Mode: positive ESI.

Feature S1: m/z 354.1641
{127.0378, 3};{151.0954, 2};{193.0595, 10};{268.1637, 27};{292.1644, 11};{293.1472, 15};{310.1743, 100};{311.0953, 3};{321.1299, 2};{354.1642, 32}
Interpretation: C14H25N3NaO6+; most likely C14H25N3O6 as [M+Na]+. No structure assigned. Likely class: Carboxylic acids and derivatives. This ion alone may not settle the call. It comes off at 0.6 min.
Fragment ions: 354.1642 C14H25N3NaO6+ (precursor); 310.1743 C13H25N3NaO4+; 293.1472 C13H22N2NaO4+; 292.1644 C13H23N3NaO3+

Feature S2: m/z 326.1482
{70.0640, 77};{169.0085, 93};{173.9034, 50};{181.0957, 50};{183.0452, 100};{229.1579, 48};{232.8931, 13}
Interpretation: C13H25KN3O4+; most likely C13H25N3O4 as [M+K]+. No structure assigned. This ion alone may not settle the call. It comes off at 0.7 min.
Fragment ions: 181.0957 C9H13N2O2+; 70.0640 C4H8N+

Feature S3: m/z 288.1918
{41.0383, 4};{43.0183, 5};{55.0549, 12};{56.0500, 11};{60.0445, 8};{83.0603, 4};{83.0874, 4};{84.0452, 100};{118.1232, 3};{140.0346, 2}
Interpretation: C13H26N3O4+; most likely C13H25N3O4 as [M+H]+. No structure assigned. Likely class: Carboxylic acids and derivatives. A better scan would help confirm this. It comes off at 0.7 min.
Fragment ions: 84.0452 C4H6NO+; 83.0603 C4H7N2+; 60.0445 C2H6NO+; 56.0500 C3H6N+; 55.0549 C4H7+; 43.0183 C2H3O+

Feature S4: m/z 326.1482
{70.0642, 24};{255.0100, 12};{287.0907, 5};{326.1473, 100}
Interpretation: C13H25KN3O4+; most likely C13H25N3O4 as [M+K]+. No structure assigned. Likely class: Carboxylic acids and derivatives. This ion alone may not settle the call. It comes off at 0.7 min.
Fragment ions: 326.1473 C13H25KN3O4+ (precursor); 70.0642 C4H8N+

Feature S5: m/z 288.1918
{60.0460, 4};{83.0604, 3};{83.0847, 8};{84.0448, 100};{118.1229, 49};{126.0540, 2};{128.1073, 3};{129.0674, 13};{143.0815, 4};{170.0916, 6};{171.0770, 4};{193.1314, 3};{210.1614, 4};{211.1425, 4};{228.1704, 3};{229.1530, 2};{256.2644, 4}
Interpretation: C13H26N3O4+; most likely C13H25N3O4 as [M+H]+. No structure assigned. Likely class: Carboxylic acids and derivatives. A better scan would help confirm this. It comes off at 0.7 min.
Fragment ions: 170.0916 C7H12N3O2+; 143.0815 C6H11N2O2+; 129.0674 C5H9N2O2+; 118.1229 C6H16NO+; 84.0448 C4H6NO+; 83.0847 C6H11+

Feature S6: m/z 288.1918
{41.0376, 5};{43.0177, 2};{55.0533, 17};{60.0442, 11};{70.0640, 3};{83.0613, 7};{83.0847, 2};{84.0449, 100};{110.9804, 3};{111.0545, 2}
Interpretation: C13H26N3O4+; most likely C13H25N3O4 as [M+H]+. No structure assigned. Likely class: Carboxylic acids and derivatives. A better scan would help confirm this. It comes off at 0.7 min.
Fragment ions: 84.0449 C4H6NO+; 83.0613 C4H7N2+; 60.0442 C2H6NO+; 55.0533 C4H7+; 41.0376 C3H5+

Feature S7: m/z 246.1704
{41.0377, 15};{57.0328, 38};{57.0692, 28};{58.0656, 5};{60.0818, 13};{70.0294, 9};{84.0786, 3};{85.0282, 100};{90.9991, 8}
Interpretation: The ion is C12H24NO4+. Likely class: Fatty Acyls. A better scan would help confirm this. It comes off at 0.8 min.
Fragment ions: 85.0282 C4H5O2+; 70.0294 C3H4NO+; 60.0818 C3H10N+; 58.0656 C3H8N+; 57.0692 C4H9+; 57.0328 C3H5O+; 41.0377 C3H5+

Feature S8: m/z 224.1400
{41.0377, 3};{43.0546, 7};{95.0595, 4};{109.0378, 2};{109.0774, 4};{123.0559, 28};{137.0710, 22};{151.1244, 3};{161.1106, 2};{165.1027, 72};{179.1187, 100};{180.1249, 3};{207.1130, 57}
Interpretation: C11H18N3O2+; most likely C11H17N3O2 as [M+H]+. No structure assigned. Likely class: Diazines. It comes off at 1.0 min.
Fragment ions: 207.1130 C11H15N2O2+; 179.1187 C10H15N2O+; 165.1027 C9H13N2O+; 137.0710 C7H9N2O+; 123.0559 C6H7N2O+; 95.0595 C5H7N2+; 43.0546 C3H7+
Ranked candidates for C11H17N3O2 [M+H]+: 3-[6-(2-methylpropyl)-2-oxo-1H-pyrazin-3-yl]propanamide, CC(C)Cc1cnc(CCC(N)=O)c(=O)[nH]1 (46%); Aspergillusine A, CC(C)Cc1cc(=O)[nH]c(CCC(N)=O)n1 (16%); none of these (38%)

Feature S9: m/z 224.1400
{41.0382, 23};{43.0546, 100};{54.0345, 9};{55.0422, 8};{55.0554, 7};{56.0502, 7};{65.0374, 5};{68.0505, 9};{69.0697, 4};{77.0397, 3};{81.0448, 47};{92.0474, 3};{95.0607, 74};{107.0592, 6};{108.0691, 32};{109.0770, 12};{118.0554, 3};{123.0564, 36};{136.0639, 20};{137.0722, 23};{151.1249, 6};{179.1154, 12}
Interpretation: C11H18N3O2+; most likely C11H17N3O2 as [M+H]+. No structure assigned. Likely class: Diazines. A better scan would help confirm this. It comes off at 1.0 min.
Fragment ions: 179.1154 C10H15N2O+; 137.0722 C7H9N2O+; 123.0564 C6H7N2O+; 109.0770 C6H9N2+; 107.0592 C6H7N2+; 95.0607 C5H7N2+; 81.0448 C4H5N2+; 68.0505 C4H6N+; 65.0374 C5H5+; 56.0502 C3H6N+; 55.0554 C4H7+; 54.0345 C3H4N+; 43.0546 C3H7+; 41.0382 C3H5+
Ranked candidates for C11H17N3O2 [M+H]+: 3-[6-(2-methylpropyl)-2-oxo-1H-pyrazin-3-yl]propanamide, CC(C)Cc1cnc(CCC(N)=O)c(=O)[nH]1 (37%); Aspergillusine A, CC(C)Cc1cc(=O)[nH]c(CCC(N)=O)n1 (13%); none of these (50%)

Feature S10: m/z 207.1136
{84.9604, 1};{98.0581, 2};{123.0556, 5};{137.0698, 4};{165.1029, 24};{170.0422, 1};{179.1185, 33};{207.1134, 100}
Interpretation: C11H15N2O2+; most likely C11H16N2O3 as [M+H-H2O]+. No structure assigned. A better scan would help confirm this. It comes off at 1.0 min.
Fragment ions: 207.1134 C11H15N2O2+ (precursor); 179.1185 C10H15N2O+; 165.1029 C9H13N2O+; 137.0698 C7H9N2O+; 123.0556 C6H7N2O+; 98.0581 C5H8NO+
Ranked candidates for C11H16N2O3 [M+H-H2O]+: CC(C)Cc1cnc(CCC(=O)O)c(=O)[nH]1 (in silico) (10%); CC(C)Cc1ncc(CCC(=O)O)[nH]c1=O (in silico) (4%); none of these (86%)

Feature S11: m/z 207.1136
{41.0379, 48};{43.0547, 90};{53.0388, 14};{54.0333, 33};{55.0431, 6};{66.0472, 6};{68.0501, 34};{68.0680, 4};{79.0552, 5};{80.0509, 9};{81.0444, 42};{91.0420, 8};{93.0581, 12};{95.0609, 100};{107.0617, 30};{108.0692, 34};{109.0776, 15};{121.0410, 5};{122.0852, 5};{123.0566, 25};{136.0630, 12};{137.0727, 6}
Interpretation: C11H15N2O2+; most likely C11H16N2O3 as [M+H-H2O]+. No structure assigned. A better scan would help confirm this. It comes off at 1.0 min.
Fragment ions: 123.0566 C6H7N2O+; 121.0410 C6H5N2O+; 109.0776 C6H9N2+; 107.0617 C6H7N2+; 95.0609 C5H7N2+; 81.0444 C4H5N2+; 80.0509 C5H6N+; 79.0552 C6H7+; 68.0501 C4H6N+; 54.0333 C3H4N+; 53.0388 C4H5+; 43.0547 C3H7+; 41.0379 C3H5+
Ranked candidates for C11H16N2O3 [M+H-H2O]+: CC(C)Cc1cnc(CCC(=O)O)c(=O)[nH]1 (in silico) (10%); CC(C)Cc1ncc(CCC(=O)O)[nH]c1=O (in silico) (4%); none of these (86%)

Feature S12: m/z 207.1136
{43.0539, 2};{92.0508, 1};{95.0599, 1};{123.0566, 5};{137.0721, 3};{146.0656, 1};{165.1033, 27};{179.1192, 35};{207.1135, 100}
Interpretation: Ion formula probably C11H15N2O2+. It comes off at 1.1 min.
Fragment ions: 207.1135 C11H15N2O2+ (precursor); 179.1192 C10H15N2O+; 165.1033 C9H13N2O+; 137.0721 C7H9N2O+; 123.0566 C6H7N2O+; 43.0539 C3H7+

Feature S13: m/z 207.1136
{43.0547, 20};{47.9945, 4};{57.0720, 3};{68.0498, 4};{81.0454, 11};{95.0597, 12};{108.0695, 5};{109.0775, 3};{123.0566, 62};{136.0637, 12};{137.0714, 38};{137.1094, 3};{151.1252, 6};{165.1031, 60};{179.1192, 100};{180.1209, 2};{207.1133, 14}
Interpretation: Ion formula probably C11H15N2O2+. It comes off at 1.1 min.
Fragment ions: 207.1133 C11H15N2O2+ (precursor); 179.1192 C10H15N2O+; 165.1031 C9H13N2O+; 137.0714 C7H9N2O+; 123.0566 C6H7N2O+; 95.0597 C5H7N2+; 81.0454 C4H5N2+; 68.0498 C4H6N+; 43.0547 C3H7+

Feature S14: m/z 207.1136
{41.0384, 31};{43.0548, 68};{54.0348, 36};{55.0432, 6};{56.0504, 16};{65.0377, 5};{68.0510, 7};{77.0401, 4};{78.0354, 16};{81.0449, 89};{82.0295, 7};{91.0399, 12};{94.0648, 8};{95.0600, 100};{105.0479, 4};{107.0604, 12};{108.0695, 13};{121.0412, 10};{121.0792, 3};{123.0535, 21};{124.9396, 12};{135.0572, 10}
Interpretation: C11H15N2O2+; most likely C11H16N2O3 as [M+H-H2O]+. No structure assigned. A better scan would help confirm this. It comes off at 1.1 min.
Fragment ions: 123.0535 C6H7N2O+; 107.0604 C6H7N2+; 95.0600 C5H7N2+; 94.0648 C6H8N+; 82.0295 C4H4NO+; 81.0449 C4H5N2+; 78.0354 C5H4N+; 68.0510 C4H6N+; 65.0377 C5H5+; 56.0504 C3H6N+; 54.0348 C3H4N+; 43.0548 C3H7+; 41.0384 C3H5+
Ranked candidates for C11H16N2O3 [M+H-H2O]+: CC(C)Cc1cnc(CCC(=O)O)c(=O)[nH]1 (in silico) (10%); CC(C)Cc1ncc(CCC(=O)O)[nH]c1=O (in silico) (4%); none of these (86%)

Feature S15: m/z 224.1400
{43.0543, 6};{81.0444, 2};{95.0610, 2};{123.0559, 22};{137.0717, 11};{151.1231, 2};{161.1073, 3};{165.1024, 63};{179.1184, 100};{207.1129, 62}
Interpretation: C11H18N3O2+; most likely C11H17N3O2 as [M+H]+. No structure assigned. Likely class: Diazines. It comes off at 1.1 min.
Fragment ions: 207.1129 C11H15N2O2+; 179.1184 C10H15N2O+; 165.1024 C9H13N2O+; 137.0717 C7H9N2O+; 123.0559 C6H7N2O+; 43.0543 C3H7+
Ranked candidates for C11H17N3O2 [M+H]+: 3-[6-(2-methylpropyl)-2-oxo-1H-pyrazin-3-yl]propanamide, CC(C)Cc1cnc(CCC(N)=O)c(=O)[nH]1 (46%); Aspergillusine A, CC(C)Cc1cc(=O)[nH]c(CCC(N)=O)n1 (16%); none of these (38%)

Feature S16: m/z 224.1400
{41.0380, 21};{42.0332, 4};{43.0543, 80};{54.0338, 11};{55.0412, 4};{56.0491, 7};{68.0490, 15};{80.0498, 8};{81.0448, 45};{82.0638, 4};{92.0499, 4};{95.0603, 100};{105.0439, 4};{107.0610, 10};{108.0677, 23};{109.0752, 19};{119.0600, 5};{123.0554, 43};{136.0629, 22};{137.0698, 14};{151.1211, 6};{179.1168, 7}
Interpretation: C11H18N3O2+; most likely C11H17N3O2 as [M+H]+. No structure assigned. Likely class: Diazines. A better scan would help confirm this. It comes off at 1.1 min.
Fragment ions: 179.1168 C10H15N2O+; 151.1211 C9H15N2+; 137.0698 C7H9N2O+; 123.0554 C6H7N2O+; 119.0600 C7H7N2+; 109.0752 C6H9N2+; 107.0610 C6H7N2+; 105.0439 C6H5N2+; 95.0603 C5H7N2+; 92.0499 C6H6N+; 81.0448 C4H5N2+; 80.0498 C5H6N+; 68.0490 C4H6N+; 56.0491 C3H6N+; 54.0338 C3H4N+; 43.0543 C3H7+; 41.0380 C3H5+
Ranked candidates for C11H17N3O2 [M+H]+: 3-[6-(2-methylpropyl)-2-oxo-1H-pyrazin-3-yl]propanamide, CC(C)Cc1cnc(CCC(N)=O)c(=O)[nH]1 (37%); Aspergillusine A, CC(C)Cc1cc(=O)[nH]c(CCC(N)=O)n1 (13%); none of these (50%)

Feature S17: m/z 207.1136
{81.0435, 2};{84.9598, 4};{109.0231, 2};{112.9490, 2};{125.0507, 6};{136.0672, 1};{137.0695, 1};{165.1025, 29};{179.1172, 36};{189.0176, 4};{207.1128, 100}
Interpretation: C11H15N2O2+; most likely C11H16N2O3 as [M+H-H2O]+. No structure assigned. A better scan would help confirm this. It comes off at 1.1 min.
Fragment ions: 207.1128 C11H15N2O2+ (precursor); 179.1172 C10H15N2O+; 165.1025 C9H13N2O+; 81.0435 C4H5N2+
Ranked candidates for C11H16N2O3 [M+H-H2O]+: CC(C)Cc1cnc(CCC(=O)O)c(=O)[nH]1 (in silico) (10%); CC(C)Cc1ncc(CCC(=O)O)[nH]c1=O (in silico) (4%); none of these (86%)

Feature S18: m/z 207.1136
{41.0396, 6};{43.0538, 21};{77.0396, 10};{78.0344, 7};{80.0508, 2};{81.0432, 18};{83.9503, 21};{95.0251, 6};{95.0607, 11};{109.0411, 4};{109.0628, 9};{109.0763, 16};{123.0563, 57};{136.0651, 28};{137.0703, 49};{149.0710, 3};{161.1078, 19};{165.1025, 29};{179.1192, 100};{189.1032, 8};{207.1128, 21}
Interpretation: Ion formula probably C11H15N2O2+. It comes off at 1.1 min.
Fragment ions: 207.1128 C11H15N2O2+ (precursor); 189.1032 C11H13N2O+; 179.1192 C10H15N2O+; 165.1025 C9H13N2O+; 161.1078 C10H13N2+; 137.0703 C7H9N2O+; 123.0563 C6H7N2O+; 109.0763 C6H9N2+; 109.0628 C7H9O+; 95.0607 C5H7N2+; 95.0251 C4H3N2O+; 81.0432 C4H5N2+; 78.0344 C5H4N+; 77.0396 C6H5+; 43.0538 C3H7+; 41.0396 C3H5+

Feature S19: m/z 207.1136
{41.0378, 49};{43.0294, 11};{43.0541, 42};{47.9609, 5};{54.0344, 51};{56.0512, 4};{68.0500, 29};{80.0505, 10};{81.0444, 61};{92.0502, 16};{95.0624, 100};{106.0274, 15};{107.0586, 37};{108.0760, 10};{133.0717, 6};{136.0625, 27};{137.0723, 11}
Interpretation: C11H15N2O2+; most likely C11H16N2O3 as [M+H-H2O]+. No structure assigned. A better scan would help confirm this. It comes off at 1.1 min.
Fragment ions: 137.0723 C7H9N2O+; 107.0586 C6H7N2+; 106.0274 C6H4NO+; 92.0502 C6H6N+; 81.0444 C4H5N2+; 80.0505 C5H6N+; 68.0500 C4H6N+; 56.0512 C3H6N+; 54.0344 C3H4N+; 43.0541 C3H7+; 41.0378 C3H5+
Ranked candidates for C11H16N2O3 [M+H-H2O]+: CC(C)Cc1cnc(CCC(=O)O)c(=O)[nH]1 (in silico) (10%); CC(C)Cc1ncc(CCC(=O)O)[nH]c1=O (in silico) (4%); none of these (86%)

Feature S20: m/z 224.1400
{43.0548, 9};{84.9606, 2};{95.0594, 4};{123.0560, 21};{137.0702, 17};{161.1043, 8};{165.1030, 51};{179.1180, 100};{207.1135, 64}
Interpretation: C11H18N3O2+; most likely C11H17N3O2 as [M+H]+. No structure assigned. Likely class: Diazines. It comes off at 1.1 min.
Fragment ions: 207.1135 C11H15N2O2+; 179.1180 C10H15N2O+; 165.1030 C9H13N2O+; 137.0702 C7H9N2O+; 123.0560 C6H7N2O+; 95.0594 C5H7N2+; 43.0548 C3H7+
Ranked candidates for C11H17N3O2 [M+H]+: 3-[6-(2-methylpropyl)-2-oxo-1H-pyrazin-3-yl]propanamide, CC(C)Cc1cnc(CCC(N)=O)c(=O)[nH]1 (46%); Aspergillusine A, CC(C)Cc1cc(=O)[nH]c(CCC(N)=O)n1 (16%); none of these (38%)

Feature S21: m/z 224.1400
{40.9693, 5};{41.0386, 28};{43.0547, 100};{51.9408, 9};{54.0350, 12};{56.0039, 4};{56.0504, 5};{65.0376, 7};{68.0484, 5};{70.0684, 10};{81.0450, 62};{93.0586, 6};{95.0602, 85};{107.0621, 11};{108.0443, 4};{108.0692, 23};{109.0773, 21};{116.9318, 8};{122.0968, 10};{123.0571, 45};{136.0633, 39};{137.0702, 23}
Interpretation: C11H18N3O2+; most likely C11H17N3O2 as [M+H]+. No structure assigned. Likely class: Diazines. A better scan would help confirm this. It comes off at 1.1 min.
Fragment ions: 137.0702 C7H9N2O+; 122.0968 C8H12N+; 109.0773 C6H9N2+; 108.0443 C6H6NO+; 95.0602 C5H7N2+; 81.0450 C4H5N2+; 68.0484 C4H6N+; 65.0376 C5H5+; 56.0504 C3H6N+; 54.0350 C3H4N+; 43.0547 C3H7+; 41.0386 C3H5+
Ranked candidates for C11H17N3O2 [M+H]+: 3-[6-(2-methylpropyl)-2-oxo-1H-pyrazin-3-yl]propanamide, CC(C)Cc1cnc(CCC(N)=O)c(=O)[nH]1 (33%); Aspergillusine A, CC(C)Cc1cc(=O)[nH]c(CCC(N)=O)n1 (11%); none of these (56%)

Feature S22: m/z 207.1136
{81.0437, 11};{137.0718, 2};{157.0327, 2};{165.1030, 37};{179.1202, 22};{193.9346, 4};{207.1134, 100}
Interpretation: C11H15N2O2+; most likely C11H16N2O3 as [M+H-H2O]+. No structure assigned. A better scan would help confirm this. It comes off at 1.2 min.
Fragment ions: 207.1134 C11H15N2O2+ (precursor); 165.1030 C9H13N2O+; 137.0718 C7H9N2O+; 81.0437 C4H5N2+
Ranked candidates for C11H16N2O3 [M+H-H2O]+: CC(C)Cc1cnc(CCC(=O)O)c(=O)[nH]1 (in silico) (10%); CC(C)Cc1ncc(CCC(=O)O)[nH]c1=O (in silico) (4%); none of these (86%)

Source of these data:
Source: Penicillium chermesinum
Instrument: 6545 Q-TOF LC/MS
Sample: time: 11 days; strain: DTO 375-B7; genotype: wild type; medium: CY30; extract: diluted in acetonitrile
Project: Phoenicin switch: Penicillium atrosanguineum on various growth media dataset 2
Tags: Penicillium, phoenicin
Accession: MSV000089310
